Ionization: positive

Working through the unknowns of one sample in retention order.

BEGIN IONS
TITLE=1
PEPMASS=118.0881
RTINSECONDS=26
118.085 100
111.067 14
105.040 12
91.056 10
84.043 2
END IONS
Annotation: Tentative composition C5H12NO2+.

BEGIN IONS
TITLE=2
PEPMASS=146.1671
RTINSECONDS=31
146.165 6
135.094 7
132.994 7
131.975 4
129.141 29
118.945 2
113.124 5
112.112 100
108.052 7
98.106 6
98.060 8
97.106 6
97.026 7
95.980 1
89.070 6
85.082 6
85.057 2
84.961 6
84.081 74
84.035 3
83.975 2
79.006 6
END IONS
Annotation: Composition C7H20N3+; not identified further. Some main peaks are unassigned, so the spectrum may be mixed.

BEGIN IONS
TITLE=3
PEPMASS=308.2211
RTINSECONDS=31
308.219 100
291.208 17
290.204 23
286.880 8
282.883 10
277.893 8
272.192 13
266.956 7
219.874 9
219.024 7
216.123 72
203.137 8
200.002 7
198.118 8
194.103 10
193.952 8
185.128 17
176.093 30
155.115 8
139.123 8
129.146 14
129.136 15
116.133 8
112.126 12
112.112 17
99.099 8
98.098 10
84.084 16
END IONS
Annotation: Small ions: 112.112 C7H14N+, 98.098 C6H12N+. No confident formula. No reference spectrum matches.

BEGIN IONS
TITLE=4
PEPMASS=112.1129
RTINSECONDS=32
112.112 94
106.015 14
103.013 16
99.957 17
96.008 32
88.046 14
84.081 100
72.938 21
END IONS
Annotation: Composition C7H14N+; not identified further. May be an in-source fragment.

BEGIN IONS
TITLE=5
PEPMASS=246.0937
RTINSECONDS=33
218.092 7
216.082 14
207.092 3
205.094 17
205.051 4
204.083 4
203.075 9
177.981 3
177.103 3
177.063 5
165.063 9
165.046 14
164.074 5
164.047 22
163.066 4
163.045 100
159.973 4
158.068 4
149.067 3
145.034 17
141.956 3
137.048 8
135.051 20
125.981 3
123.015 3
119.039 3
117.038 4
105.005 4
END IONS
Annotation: Losses from the precursor: CH2O to 216.082. Formula candidates: C9H16N3O3S+, score 0.12. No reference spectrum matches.

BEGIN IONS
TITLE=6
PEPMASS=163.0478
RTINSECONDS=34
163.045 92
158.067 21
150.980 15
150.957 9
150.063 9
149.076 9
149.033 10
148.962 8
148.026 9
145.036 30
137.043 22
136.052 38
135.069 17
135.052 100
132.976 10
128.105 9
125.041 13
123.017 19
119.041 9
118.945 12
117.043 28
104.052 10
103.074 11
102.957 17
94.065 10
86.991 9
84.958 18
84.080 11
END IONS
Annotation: Losses from the precursor: H2O to 145.036, CO to 135.052. No confident formula. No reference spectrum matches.

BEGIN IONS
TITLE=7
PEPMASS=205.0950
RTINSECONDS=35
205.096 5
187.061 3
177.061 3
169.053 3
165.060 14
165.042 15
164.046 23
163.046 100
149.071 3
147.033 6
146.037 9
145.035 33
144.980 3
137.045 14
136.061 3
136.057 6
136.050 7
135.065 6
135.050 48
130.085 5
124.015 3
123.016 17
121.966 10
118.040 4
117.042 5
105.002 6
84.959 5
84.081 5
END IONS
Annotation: Losses from the precursor: C3H6 to 163.046. Small ions: 84.081 C5H10N+. No confident formula. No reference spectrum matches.

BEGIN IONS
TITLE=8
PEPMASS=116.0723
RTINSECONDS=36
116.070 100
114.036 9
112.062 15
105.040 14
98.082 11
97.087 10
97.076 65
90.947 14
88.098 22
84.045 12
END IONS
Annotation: Tentative composition C5H10NO2+. A better scan would help confirm this. Some main peaks are unassigned, so the spectrum may be mixed.

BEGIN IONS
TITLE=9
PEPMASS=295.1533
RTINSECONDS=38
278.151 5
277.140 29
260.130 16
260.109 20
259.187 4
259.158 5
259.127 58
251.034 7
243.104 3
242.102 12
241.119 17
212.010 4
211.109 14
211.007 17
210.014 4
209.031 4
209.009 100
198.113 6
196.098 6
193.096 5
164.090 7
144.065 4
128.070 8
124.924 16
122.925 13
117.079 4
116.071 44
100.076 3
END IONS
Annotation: Losses from the precursor: H2O to 277.140, 3 H2O to 241.119. Small ions: 116.071 C5H10NO2+. No confident formula. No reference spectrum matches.

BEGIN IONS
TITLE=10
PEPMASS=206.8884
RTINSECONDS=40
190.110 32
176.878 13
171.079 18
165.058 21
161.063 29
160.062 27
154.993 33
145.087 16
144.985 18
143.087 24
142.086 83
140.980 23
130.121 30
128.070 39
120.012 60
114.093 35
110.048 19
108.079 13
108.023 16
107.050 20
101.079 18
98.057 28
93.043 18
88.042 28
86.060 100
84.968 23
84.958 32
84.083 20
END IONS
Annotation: No confident formula. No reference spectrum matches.

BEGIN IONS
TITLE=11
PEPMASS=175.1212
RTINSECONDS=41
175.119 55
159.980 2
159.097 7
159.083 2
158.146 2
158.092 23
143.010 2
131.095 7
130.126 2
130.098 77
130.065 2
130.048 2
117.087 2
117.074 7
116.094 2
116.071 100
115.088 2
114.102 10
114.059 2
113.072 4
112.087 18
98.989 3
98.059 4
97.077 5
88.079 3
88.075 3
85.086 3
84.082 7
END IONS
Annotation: [M+H]+ of C6H14N4O2, probably Arginine, NC(N)=NCCCC(N)C(=O)O. Likely class: Carboxylic acids and derivatives. Confidence 0.88.
Annotated peaks: m/z 84.082 C5H10N+ (CH5N3O2 lost); m/z 97.077 C5H9N2+ (CH6N2O2 lost); m/z 98.059 C5H8NO+ (CH7N3O lost); m/z 112.087 C5H10N3+ (CH5NO2 lost); m/z 114.102 C5H12N3+ (CH3NO2 lost); m/z 116.071 C5H10NO2+ (*CCCC(N)C(=O)O); m/z 130.098 C5H12N3O+ (CH3NO lost); m/z 158.092 C6H12N3O2+ (NH3 lost); m/z 175.119 C6H15N4O2+ (precursor)
Candidates for C6H14N4O2 [M+H]+, with the chance of each: Arginine, NC(N)=NCCCC(N)C(=O)O: 88%; none of these: 12%

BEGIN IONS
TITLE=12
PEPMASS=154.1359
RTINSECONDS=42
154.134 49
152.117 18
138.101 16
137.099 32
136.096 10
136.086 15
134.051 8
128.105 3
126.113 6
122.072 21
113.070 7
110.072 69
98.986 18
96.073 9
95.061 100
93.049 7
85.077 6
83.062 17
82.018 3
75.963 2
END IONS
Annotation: Tentative composition C8H16N3+. May be an in-source fragment. Confidence 0.60.
Annotated peaks: m/z 83.062 C4H7N2+ (C4H9N lost); m/z 85.077 C4H9N2+ (C4H7N lost); m/z 95.061 C5H7N2+ (C3H9N lost); m/z 110.072 C5H8N3+ (C3H8 lost); m/z 154.134 C8H16N3+ (precursor)

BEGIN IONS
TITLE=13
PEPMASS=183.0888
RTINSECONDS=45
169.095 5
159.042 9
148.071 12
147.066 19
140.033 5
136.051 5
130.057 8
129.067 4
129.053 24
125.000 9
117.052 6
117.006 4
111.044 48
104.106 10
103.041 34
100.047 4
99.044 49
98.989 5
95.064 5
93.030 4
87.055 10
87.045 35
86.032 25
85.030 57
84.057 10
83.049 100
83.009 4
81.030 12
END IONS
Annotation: [M+H]+ of C6H14O6; a weak lead is Mannitol, OCC(O)C(O)C(O)C(O)CO or something close to it. Likely class: Organooxygen compounds. Confidence 0.68.
Annotated peaks: m/z 83.049 C5H7O+; m/z 85.030 C4H5O2+ (C2H10O4 lost); m/z 87.045 C4H7O2+ (C2H8O4 lost); m/z 99.044 C5H7O2+ (CH8O4 lost); m/z 111.044 C6H7O2+ (H8O4 lost); m/z 129.053 C6H9O3+ (3 H2O lost); m/z 147.066 C6H11O4+ (2 H2O lost)
Candidates for C6H14O6 [M+H]+, with the chance of each: Mannitol, OCC(O)C(O)C(O)C(O)CO: 68%; none of these: 32%

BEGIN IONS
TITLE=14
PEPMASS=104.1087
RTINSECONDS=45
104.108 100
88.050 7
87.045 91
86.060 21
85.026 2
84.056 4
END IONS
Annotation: Tentative composition C5H14NO+. Some main peaks are unassigned, so the spectrum may be mixed.

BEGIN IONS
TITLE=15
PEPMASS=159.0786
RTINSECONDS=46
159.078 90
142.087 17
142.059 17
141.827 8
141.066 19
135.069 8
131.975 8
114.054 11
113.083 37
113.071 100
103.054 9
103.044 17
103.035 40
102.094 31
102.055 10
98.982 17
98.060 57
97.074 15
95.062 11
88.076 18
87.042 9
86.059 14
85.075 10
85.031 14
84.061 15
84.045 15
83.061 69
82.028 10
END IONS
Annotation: Tentative composition C6H11N2O3+. Confidence 0.83.
Annotated peaks: m/z 82.028 C4H4NO+ (C2H7NO2 lost); m/z 83.061 C4H7N2+ (C2H4O3 lost); m/z 84.045 C4H6NO+ (C2H5NO2 lost); m/z 85.075 C4H9N2+ (C2H2O3 lost); m/z 86.059 C4H8NO+ (C2H3NO2 lost); m/z 88.076 C4H10NO+ (C2HNO2 lost); m/z 98.060 C5H8NO+ (CH3NO2 lost); m/z 102.055 C4H8NO2+ (C2H3NO lost); m/z 113.071 C5H9N2O+ (CH2O2 lost); m/z 114.054 C5H8NO2+ (CH3NO lost); m/z 141.066 C6H9N2O2+ (H2O lost); m/z 159.078 C6H11N2O3+ (precursor)

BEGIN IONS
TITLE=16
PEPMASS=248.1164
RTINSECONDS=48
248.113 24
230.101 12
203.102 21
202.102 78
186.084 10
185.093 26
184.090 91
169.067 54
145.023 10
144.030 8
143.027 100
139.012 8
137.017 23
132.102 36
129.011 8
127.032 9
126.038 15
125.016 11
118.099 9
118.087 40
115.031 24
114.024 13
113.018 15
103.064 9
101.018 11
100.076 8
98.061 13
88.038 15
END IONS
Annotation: Tentative composition C10H18NO6+. Another ion of the same compound would help confirm this. Some main peaks are unassigned, so the spectrum may be mixed.

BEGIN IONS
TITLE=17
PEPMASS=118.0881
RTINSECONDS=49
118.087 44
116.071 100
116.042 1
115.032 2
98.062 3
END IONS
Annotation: Tentative composition C5H12NO2+.

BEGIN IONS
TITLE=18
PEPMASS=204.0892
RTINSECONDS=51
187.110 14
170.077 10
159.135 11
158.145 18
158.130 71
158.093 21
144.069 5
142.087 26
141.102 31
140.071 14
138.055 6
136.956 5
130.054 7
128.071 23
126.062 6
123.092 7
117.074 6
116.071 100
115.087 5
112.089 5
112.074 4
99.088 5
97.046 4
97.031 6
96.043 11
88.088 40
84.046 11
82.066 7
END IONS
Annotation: Tentative composition C8H14NO5+. Confidence 0.63.
Annotated peaks: m/z 82.066 C5H8N+; m/z 96.043 C5H6NO+; m/z 116.071 C5H10NO2+ (C3H4O3 lost); m/z 128.071 C6H10NO2+ (C2H4O3 lost); m/z 138.055 C7H8NO2+ (CH6O3 lost); m/z 140.071 C7H10NO2+ (CH2O2 + H2O lost); m/z 142.087 C7H12NO2+ (CH2O3 lost)

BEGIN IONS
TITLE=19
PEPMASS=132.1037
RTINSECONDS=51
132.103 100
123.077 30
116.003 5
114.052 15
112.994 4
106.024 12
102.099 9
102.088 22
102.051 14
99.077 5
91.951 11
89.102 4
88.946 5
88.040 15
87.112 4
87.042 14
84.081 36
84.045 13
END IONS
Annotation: Tentative composition C6H14NO2+.
